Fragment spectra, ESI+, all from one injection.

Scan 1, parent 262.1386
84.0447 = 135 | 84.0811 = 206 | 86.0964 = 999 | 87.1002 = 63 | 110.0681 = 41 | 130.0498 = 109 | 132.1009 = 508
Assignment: Low-mass fragments fit 130.0498 C5H8NO3+, 86.0964 C5H12N+, 84.0811 C5H10N+, 84.0447 C4H6NO+. Often a marker: 86.0964 (leucine or isoleucine immonium), 84.0811 (lysine or pipecolate immonium); isomers are possible. Formula: undetermined. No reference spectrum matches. Retention time: 0.4 min.

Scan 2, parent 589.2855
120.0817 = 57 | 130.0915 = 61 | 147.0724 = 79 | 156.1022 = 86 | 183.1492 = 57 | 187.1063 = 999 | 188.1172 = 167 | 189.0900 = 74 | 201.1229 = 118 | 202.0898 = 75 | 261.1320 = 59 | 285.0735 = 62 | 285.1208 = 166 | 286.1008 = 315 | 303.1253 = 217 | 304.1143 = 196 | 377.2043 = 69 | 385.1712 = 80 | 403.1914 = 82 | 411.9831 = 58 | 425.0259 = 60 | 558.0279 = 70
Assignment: Low-mass fragments fit 156.1022 C8H14NO2+. Formula: undetermined. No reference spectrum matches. Retention time: 1.0 min.

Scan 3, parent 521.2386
102.0570 = 64 | 110.0724 = 52 | 136.0743 = 328 "C6H8N4+•" | 141.1026 = 76 "C7H13N2O+" | 147.0761 = 51 "C5H11N2O3+" | 154.1252 = 60 | 155.0817 = 170 "C7H11N2O2+" | 178.0898 = 59 | 185.0585 = 80 | 188.1067 = 110 "C12H14NO+" | 201.0898 = 59 | 227.0628 = 68 | 231.1169 = 54 "C18H15+" | 233.1291 = 236 "C13H17N2O2+" | 241.0831 = 54 | 260.0891 = 50 | 261.1216 = 999 | 317.1037 = 60 "C18H13N4O2+" | 410.2366 = 50 | 454.0465 = 50 | 509.1650 = 75
Assignment: The ion is C28H33N4O6+. This scan alone may not settle the call. Retention time: 1.9 min.

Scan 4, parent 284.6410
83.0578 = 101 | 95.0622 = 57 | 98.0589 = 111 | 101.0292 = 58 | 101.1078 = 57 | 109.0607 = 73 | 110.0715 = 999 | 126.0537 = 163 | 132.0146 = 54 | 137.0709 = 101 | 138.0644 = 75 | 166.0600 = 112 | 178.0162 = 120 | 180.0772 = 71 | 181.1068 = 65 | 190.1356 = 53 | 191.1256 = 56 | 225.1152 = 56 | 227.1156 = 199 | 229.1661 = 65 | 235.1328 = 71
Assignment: Formula: undetermined. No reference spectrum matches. Retention time: 2.0 min.

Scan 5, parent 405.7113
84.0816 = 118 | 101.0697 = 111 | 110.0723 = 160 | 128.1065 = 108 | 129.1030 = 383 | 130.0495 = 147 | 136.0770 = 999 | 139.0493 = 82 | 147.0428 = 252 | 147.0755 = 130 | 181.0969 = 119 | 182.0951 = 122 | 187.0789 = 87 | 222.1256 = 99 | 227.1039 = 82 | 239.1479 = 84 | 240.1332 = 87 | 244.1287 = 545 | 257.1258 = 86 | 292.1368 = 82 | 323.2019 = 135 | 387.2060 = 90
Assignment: Low-mass fragments fit 130.0495 C5H8NO3+. Formula: undetermined. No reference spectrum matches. Retention time: 2.6 min.

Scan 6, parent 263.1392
83.9887 = 60 | 86.0968 = 77 "C5H12N+" | 91.0521 = 61 | 100.0215 = 57 | 103.0541 = 164 "C8H7+" | 104.0541 = 55 | 111.0545 = 61 "C5H7N2O+" | 114.0353 = 59 | 118.0626 = 61 | 120.0816 = 999 "C8H10N+" | 121.0840 = 205 | 141.0665 = 52 "C6H9N2O2+" | 147.0924 = 55 "C9H11N2+" | 170.0585 = 58 | 172.0006 = 49 | 223.0999 = 50 | 226.1593 = 66 | 228.1169 = 65
Assignment: Ion C14H19N2O3+, likely [M+H]+ of C14H18N2O3; structure open. Likely class: Carboxylic acids and derivatives. Retention time: 2.8 min.

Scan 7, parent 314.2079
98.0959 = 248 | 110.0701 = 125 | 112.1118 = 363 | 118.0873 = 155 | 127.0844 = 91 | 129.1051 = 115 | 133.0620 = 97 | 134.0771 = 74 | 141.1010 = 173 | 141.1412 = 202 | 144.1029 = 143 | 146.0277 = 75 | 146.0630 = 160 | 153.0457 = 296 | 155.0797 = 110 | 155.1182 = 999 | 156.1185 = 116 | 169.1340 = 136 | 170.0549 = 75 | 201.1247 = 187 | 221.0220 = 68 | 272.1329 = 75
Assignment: Ion C15H28N3O4+, likely [M+H]+ of C15H27N3O4; structure open. Retention time: 2.9 min.

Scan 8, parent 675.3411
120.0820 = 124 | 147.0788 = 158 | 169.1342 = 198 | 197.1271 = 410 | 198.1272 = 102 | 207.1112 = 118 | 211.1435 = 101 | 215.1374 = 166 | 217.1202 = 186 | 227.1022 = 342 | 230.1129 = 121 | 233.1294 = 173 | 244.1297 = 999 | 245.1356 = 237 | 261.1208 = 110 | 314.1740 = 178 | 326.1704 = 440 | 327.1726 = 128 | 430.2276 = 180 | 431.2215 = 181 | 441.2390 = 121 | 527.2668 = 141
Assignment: Low-mass fragments fit 169.1342 C9H17N2O+. Formula candidates: C25H51N6O15+ (score 0.11, explains 92%). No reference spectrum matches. Retention time: 3.0 min.

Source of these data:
Mass spectrometer: maXis
Setting: bioreactor
Treatment: Cholic acid
Time: 0 h
Title: Bile Acid Bioreactor Samples
Accession: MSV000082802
